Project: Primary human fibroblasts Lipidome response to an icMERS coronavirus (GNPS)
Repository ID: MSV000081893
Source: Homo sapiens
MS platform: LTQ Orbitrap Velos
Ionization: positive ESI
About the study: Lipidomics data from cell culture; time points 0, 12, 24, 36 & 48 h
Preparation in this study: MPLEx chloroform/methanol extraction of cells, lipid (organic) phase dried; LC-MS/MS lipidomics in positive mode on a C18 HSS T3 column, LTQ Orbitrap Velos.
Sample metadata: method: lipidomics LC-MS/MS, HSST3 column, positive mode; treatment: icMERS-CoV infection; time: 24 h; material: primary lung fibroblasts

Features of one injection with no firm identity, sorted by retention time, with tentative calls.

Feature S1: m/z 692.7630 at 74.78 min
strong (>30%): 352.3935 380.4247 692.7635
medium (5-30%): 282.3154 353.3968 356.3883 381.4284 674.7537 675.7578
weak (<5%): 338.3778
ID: Likely inorganic or metal-containing ion. This scan alone may not settle the call. Estimated probability 0.73.

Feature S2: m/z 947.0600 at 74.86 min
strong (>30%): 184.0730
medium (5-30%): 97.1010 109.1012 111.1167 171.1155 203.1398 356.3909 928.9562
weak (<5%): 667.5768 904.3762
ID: Low-mass fragments fit 111.1167 C8H15+, 97.1010 C7H13+. No confident formula. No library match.

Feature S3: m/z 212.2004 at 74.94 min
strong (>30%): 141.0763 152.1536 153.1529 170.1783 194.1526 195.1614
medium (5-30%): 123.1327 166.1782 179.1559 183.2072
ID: Ion formula probably C13H26NO+. Much of the strong signal is not assigned to this ion.

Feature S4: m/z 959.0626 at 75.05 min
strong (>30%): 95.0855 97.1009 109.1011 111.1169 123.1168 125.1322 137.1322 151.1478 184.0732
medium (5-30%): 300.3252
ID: Low-mass fragments fit 125.1322 C9H17+, 111.1169 C8H15+, 97.1009 C7H13+. No confident formula. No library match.

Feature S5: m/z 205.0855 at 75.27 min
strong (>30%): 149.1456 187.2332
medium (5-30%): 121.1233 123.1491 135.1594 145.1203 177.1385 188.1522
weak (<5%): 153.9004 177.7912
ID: Composition C12H13O3+; not identified further. This scan alone may not settle the call. Much of the strong signal is not assigned to this ion.

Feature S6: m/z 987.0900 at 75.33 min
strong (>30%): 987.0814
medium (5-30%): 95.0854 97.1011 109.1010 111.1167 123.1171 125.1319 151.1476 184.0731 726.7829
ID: Low-mass fragments fit 125.1319 C9H17+, 123.1171 C9H15+, 111.1167 C8H15+, 97.1011 C7H13+. No confident formula. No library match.

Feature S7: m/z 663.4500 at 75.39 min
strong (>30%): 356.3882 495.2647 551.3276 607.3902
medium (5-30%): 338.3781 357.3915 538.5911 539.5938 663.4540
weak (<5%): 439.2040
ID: Tentatively Tris(2,4-di-tert-butylphenyl)phosphate, CC(C)(C)c1ccc(OP(=O)(Oc2ccc(C(C)(C)C)cc2C(C)(C)C)Oc2ccc(C(C)(C)C)cc2C(C)(C)C)c(C(C)(C)C)c1 (C42H63O4P, [M+H]+). Estimated probability 0.65.
Ranked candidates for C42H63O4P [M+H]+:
- Tris(2,4-di-tert-butylphenyl)phosphate, CC(C)(C)c1ccc(OP(=O)(Oc2ccc(C(C)(C)C)cc2C(C)(C)C)Oc2ccc(C(C)(C)C)cc2C(C)(C)C)c(C(C)(C)C)c1 (0.65)
- not listed (0.35)
Peak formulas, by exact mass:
- m/z 663.4540 precursor
- m/z 607.3902 C38H56O4P+ (C4H8 lost)
- m/z 551.3276 C34H48O4P+
- m/z 495.2647 C30H40O4P+

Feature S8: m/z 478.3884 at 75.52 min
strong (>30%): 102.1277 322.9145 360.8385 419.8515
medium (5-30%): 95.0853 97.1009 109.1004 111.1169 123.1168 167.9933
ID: Ion formula probably C29H52NO4+. This scan alone may not settle the call.

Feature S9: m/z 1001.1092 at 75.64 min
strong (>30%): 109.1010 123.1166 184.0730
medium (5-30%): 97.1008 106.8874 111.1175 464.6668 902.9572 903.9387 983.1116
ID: Low-mass fragments fit 111.1175 C8H15+, 97.1008 C7H13+. No confident formula. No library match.

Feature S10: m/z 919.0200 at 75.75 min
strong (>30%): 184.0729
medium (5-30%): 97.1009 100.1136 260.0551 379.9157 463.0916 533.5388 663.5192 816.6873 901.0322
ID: Low-mass fragments fit 100.1136 C6H14N+, 97.1009 C7H13+. No confident formula. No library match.

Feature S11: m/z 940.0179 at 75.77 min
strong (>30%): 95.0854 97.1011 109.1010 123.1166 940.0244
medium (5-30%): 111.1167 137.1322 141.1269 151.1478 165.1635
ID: Low-mass fragments fit 111.1167 C8H15+, 97.1011 C7H13+. No confident formula. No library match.

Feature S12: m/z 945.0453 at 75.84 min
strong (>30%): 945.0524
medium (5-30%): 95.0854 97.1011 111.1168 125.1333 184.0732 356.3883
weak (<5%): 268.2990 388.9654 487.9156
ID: Low-mass fragments fit 125.1333 C9H17+, 111.1168 C8H15+, 97.1011 C7H13+. No confident formula. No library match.

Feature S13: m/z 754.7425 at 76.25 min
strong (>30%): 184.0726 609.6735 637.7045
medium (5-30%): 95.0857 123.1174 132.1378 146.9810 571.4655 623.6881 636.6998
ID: Low-mass fragments fit 132.1378 C7H18NO+, 123.1174 C9H15+, 95.0857 C7H11+. No confident formula. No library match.

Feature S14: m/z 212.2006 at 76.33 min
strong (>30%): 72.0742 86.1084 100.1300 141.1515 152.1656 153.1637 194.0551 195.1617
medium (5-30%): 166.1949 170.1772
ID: Ion formula probably C13H26NO+.

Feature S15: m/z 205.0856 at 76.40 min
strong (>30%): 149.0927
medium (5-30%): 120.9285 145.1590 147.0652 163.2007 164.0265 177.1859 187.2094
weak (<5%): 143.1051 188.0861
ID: Composition C12H13O3+; not identified further. This scan alone may not settle the call. Much of the strong signal is not assigned to this ion.

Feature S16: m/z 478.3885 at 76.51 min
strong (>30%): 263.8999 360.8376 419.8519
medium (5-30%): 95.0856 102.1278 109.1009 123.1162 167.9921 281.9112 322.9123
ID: Low-mass fragments fit 102.1278 C6H16N+, 95.0856 C7H11+. No confident formula. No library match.

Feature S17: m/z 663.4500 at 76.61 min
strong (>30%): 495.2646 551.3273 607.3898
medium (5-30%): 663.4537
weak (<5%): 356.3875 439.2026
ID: [M+H]+ of C42H63O4P; probably Tris(2,4-di-tert-butylphenyl)phosphate, CC(C)(C)c1ccc(OP(=O)(Oc2ccc(C(C)(C)C)cc2C(C)(C)C)Oc2ccc(C(C)(C)C)cc2C(C)(C)C)c(C(C)(C)C)c1 or a near isomer. Class: Organic phosphoric acids and derivatives. Estimated probability 0.75.
Ranked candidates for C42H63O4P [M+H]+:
- Tris(2,4-di-tert-butylphenyl)phosphate, CC(C)(C)c1ccc(OP(=O)(Oc2ccc(C(C)(C)C)cc2C(C)(C)C)Oc2ccc(C(C)(C)C)cc2C(C)(C)C)c(C(C)(C)C)c1 (0.49)
- tris(3,5-ditert-butylphenyl) phosphate, CC(C)(C)c1cc(OP(=O)(Oc2cc(C(C)(C)C)cc(C(C)(C)C)c2)Oc2cc(C(C)(C)C)cc(C(C)(C)C)c2)cc(C(C)(C)C)c1 (0.04)
- not listed (0.47)
Peak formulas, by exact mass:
- m/z 663.4537 precursor
- m/z 607.3898 C38H56O4P+ (C4H8 lost)
- m/z 551.3273 C34H48O4P+
- m/z 495.2646 C30H40O4P+

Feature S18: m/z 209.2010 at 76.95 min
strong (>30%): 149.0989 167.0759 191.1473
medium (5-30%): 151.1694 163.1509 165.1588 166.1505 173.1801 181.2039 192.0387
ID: Composition C13H25N2+; not identified further. This scan alone may not settle the call. Much of the strong signal is not assigned to this ion.

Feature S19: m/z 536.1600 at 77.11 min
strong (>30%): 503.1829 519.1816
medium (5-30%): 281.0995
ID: Likely siloxane background ion. This scan alone may not settle the call. Estimated probability 0.93.

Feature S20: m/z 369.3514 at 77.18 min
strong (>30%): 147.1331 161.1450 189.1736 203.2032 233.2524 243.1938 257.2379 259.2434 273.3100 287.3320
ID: Ion formula probably C27H45+. This scan alone may not settle the call. Much of the strong signal is not assigned to this ion.

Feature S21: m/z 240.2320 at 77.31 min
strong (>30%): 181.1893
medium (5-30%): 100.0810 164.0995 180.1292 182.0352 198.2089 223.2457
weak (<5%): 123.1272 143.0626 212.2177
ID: Composition C15H30NO+; not identified further. This scan alone may not settle the call. Much of the strong signal is not assigned to this ion.

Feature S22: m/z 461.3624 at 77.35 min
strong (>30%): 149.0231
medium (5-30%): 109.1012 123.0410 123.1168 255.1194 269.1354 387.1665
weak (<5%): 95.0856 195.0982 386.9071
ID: [M+H]+ of C29H48O4; a weak lead is 1-O-decyl 2-O-(9-methyldecyl) benzene-1,2-dicarboxylate, CCCCCCCCCCOC(=O)c1ccccc1C(=O)OCCCCCCCCC(C)C or something close to it. Class: Benzene and substituted derivatives. This scan alone may not settle the call. Estimated probability 0.51.
Ranked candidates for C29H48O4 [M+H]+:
- 1-O-decyl 2-O-undecyl benzene-1,2-dicarboxylate, CCCCCCCCCCCOC(=O)c1ccccc1C(=O)OCCCCCCCCCC (0.22)
- CCCCCCCCCCCCCCOC(=O)c1ccccc1C(=O)OC(C(C)C)C(C)C (0.04)
- 2-O-heptan-2-yl 1-O-tetradecyl benzene-1,2-dicarboxylate, CCCCCCCCCCCCCCOC(=O)c1ccccc1C(=O)OC(C)CCCCC (0.03)
- 1-O-decyl 2-O-(9-methyldecyl) benzene-1,2-dicarboxylate, CCCCCCCCCCOC(=O)c1ccccc1C(=O)OCCCCCCCCC(C)C (0.03)
- not listed (0.68)
Peak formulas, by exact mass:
- m/z 149.0231 C8H5O3+
- m/z 123.1168 C9H15+
- m/z 109.1012 C8H13+
- m/z 95.0856 C7H11+

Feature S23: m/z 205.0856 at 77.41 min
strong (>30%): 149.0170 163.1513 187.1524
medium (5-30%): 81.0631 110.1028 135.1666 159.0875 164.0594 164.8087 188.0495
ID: Ion formula probably C12H13O3+. This scan alone may not settle the call. Much of the strong signal is not assigned to this ion.

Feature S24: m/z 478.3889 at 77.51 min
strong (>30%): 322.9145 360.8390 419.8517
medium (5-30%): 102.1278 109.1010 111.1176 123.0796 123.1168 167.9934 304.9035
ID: Low-mass fragments fit 111.1176 C8H15+, 102.1278 C6H16N+. No confident formula. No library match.

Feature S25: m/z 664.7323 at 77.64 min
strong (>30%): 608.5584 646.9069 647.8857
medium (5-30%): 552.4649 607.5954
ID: Likely inorganic or metal-containing ion. Estimated probability 0.80.

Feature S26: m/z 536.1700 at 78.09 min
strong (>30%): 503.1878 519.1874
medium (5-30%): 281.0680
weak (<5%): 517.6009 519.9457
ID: Likely siloxane background ion. This scan alone may not settle the call. Estimated probability 0.93.

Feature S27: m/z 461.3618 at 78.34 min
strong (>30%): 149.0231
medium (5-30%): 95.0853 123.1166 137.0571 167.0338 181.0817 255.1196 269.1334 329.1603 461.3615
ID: Ion C29H49O4+, likely [M+H]+ of C29H48O4; structure open. This scan alone may not settle the call. Estimated probability 0.72.
Peak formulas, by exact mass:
- m/z 461.3615 precursor
- m/z 167.0338 C8H7O4+
- m/z 149.0231 C8H5O3+
- m/z 123.1166 C9H15+
- m/z 95.0853 C7H11+

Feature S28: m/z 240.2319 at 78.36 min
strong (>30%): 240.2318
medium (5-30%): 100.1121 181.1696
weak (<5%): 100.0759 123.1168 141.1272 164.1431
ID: Ion formula probably C15H30NO+. Estimated probability 0.64.
Peak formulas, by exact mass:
- m/z 240.2318 precursor
- m/z 141.1272 C9H17O+ (C6H13N lost)
- m/z 123.1168 C9H15+
- m/z 100.1121 C6H14N+
- m/z 100.0759 C5H10NO+

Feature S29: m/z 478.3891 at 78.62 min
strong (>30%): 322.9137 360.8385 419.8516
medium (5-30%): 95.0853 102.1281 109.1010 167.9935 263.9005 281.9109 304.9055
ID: Ion formula probably C29H52NO4+. This ion alone may not settle the call. Much of the strong signal is not assigned to this ion.

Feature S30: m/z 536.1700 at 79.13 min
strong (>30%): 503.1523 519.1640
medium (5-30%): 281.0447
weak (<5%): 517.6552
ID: Likely siloxane background ion. This scan alone may not settle the call. Estimated probability 0.93.

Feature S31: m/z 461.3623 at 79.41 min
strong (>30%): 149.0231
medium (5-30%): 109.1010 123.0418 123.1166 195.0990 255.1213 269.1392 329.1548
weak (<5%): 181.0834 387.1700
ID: Ion C29H49O4+, likely [M+H]+ of C29H48O4; structure open. Class: Benzene and substituted derivatives. This scan alone may not settle the call. Estimated probability 0.82.
Ranked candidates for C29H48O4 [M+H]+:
- 1-O-decyl 2-O-undecyl benzene-1,2-dicarboxylate, CCCCCCCCCCCOC(=O)c1ccccc1C(=O)OCCCCCCCCCC (0.16)
- 2-henicosoxycarbonylbenzoic acid, CCCCCCCCCCCCCCCCCCCCCOC(=O)c1ccccc1C(=O)O (0.06)
- 1-O-decyl 2-O-(9-methyldecyl) benzene-1,2-dicarboxylate, CCCCCCCCCCOC(=O)c1ccccc1C(=O)OCCCCCCCCC(C)C (0.03)
- not listed (0.75)
Peak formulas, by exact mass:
- m/z 149.0231 C8H5O3+
- m/z 123.1166 C9H15+
- m/z 109.1010 C8H13+

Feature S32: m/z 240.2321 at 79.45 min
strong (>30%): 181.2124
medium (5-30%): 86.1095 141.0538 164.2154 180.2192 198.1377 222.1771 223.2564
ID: Ion formula probably C15H30NO+. This scan alone may not settle the call. Much of the strong signal is not assigned to this ion.

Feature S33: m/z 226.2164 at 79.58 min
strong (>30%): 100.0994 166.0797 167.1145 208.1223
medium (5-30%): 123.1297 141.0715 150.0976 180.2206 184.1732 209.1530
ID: Ion formula probably C14H28NO+. This scan alone may not settle the call. Much of the strong signal is not assigned to this ion.

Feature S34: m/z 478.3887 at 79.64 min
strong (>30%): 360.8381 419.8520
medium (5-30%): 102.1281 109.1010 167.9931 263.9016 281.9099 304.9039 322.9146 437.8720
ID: Ion formula probably C29H52NO4+. This scan alone may not settle the call. Much of the strong signal is not assigned to this ion.
